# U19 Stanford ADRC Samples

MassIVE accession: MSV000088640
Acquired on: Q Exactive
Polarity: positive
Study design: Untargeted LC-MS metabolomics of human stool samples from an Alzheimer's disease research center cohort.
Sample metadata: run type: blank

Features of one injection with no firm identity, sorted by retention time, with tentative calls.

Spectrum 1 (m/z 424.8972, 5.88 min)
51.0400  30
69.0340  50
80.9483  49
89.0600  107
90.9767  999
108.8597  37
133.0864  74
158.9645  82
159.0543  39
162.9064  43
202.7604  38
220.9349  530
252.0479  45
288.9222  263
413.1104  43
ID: Small ions: 133.0864 C6H13O3+, 89.0600 C4H9O2+. Formula: undetermined. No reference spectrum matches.

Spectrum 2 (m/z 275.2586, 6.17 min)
57.0704  536 "C4H9+"
59.0496  999 "C3H7O+"
60.0531  151
70.0057  118
71.0859  631 "C5H11+"
72.0347  119
80.9481  347
82.1061  117
85.1013  423 "C6H13+"
85.9938  136
87.9431  131
88.0758  146
91.8912  403
102.0315  114
110.0463  126
157.0498  240
211.9324  127
237.2574  125
243.8924  127
ID: Likely 2-(2-dodecoxyethoxy)ethanol, CCCCCCCCCCCCOCCOCCO or a close isomer (C16H34O3, [M+H]+). Likely class: Organooxygen compounds. A better scan would help confirm this.
Ranked candidates for C16H34O3 [M+H]+: 2-(2-dodecoxyethoxy)ethanol, CCCCCCCCCCCCOCCOCCO (0.73); not listed (0.27)

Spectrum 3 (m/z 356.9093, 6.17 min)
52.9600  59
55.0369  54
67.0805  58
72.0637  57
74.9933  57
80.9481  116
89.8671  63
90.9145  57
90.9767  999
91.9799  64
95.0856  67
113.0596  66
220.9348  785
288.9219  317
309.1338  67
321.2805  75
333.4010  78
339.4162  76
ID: Small ions: 113.0596 C6H9O2+, 95.0856 C7H11+. Formula: undetermined. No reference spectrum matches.

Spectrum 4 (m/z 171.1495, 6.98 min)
58.0658  76 "C3H8N+"
59.0609  76 "C2H7N2+"
60.0448  82 "C2H6NO+"
62.9822  73
72.0448  192 "C3H6NO+ (C6H13N lost)"
72.0811  157 "C4H10N+ (C5H9NO lost)"
82.9957  41
83.0858  74 "C6H11+ (C3H8N2O lost)"
85.0651  59 "C5H9O+ (C4H10N2 lost)"
89.0711  264 "C3H9N2O+ (C6H10 lost)"
91.8918  65
97.9173  45
100.0506  51
100.1122  999 "C6H14N+ (C3H5NO lost)"
101.0712  63 "C4H9N2O+ (C5H10 lost)"
101.1155  74
110.0714  89
111.0919  90 "C6H11N2+ (C3H8O lost)"
113.1074  179 "C6H13N2+ (C3H6O lost)"
116.0709  62
128.1438  105 "C8H18N+ (HNCO lost)"
130.0615  377
131.0819  109
131.9301  109
149.9408  109
153.1022  54
154.1339  72
171.1496  427 "C9H19N2O+ precursor"
ID: Ion C9H19N2O+, likely [M+H]+ of C9H18N2O; structure open.
Ranked candidates for C9H18N2O [M+H]+: 2-amino-N-cyclohexylpropanamide, CC(N)C(=O)NC1CCCCC1 (0.16); not listed (0.84)

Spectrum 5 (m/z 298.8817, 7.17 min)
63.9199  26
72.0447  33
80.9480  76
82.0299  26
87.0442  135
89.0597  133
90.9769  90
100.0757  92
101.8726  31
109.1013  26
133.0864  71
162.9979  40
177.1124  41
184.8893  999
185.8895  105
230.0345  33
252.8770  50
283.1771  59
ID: Reads as inorganic or metal-containing ion.

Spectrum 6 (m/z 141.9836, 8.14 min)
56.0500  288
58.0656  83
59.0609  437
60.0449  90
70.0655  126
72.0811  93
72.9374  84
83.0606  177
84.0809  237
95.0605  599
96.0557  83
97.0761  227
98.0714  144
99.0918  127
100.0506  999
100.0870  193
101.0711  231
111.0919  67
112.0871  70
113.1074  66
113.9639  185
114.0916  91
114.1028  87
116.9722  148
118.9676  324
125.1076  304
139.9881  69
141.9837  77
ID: Formula: undetermined. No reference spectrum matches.

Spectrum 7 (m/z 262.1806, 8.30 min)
51.0142  16
57.0704  46 "C4H9+"
58.0656  272 "C3H8N+"
85.0032  17
90.9765  24
91.8906  53
91.8931  23
93.0701  19 "C7H9+"
119.1548  21
124.0871  29
157.9577  18
167.7932  20
181.9279  37
189.0916  63 "C12H13O2+ (C4H11N lost)"
237.1411  20
245.1533  34 "C16H21O2+ (NH3 lost)"
262.1804  999 "C16H24NO2+ precursor"
ID: Ion formula probably C16H24NO2+.
Ranked candidates for C16H23NO2 [M+H]+: (2,2,6,6-tetramethylpiperidin-4-yl) benzoate, CC1(C)CC(OC(=O)c2ccccc2)CC(C)(C)N1 (0.14); not listed (0.86)

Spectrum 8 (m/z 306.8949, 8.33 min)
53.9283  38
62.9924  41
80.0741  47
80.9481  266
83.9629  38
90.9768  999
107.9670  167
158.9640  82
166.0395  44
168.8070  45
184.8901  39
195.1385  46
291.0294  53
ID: Reads as inorganic or metal-containing ion.

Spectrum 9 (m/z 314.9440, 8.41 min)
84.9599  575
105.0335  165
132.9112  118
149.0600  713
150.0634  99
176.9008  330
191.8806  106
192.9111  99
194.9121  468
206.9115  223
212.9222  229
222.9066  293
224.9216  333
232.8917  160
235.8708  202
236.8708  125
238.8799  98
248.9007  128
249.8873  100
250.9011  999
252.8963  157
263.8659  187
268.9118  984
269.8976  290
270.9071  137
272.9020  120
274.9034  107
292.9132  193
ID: Reads as inorganic or metal-containing ion.
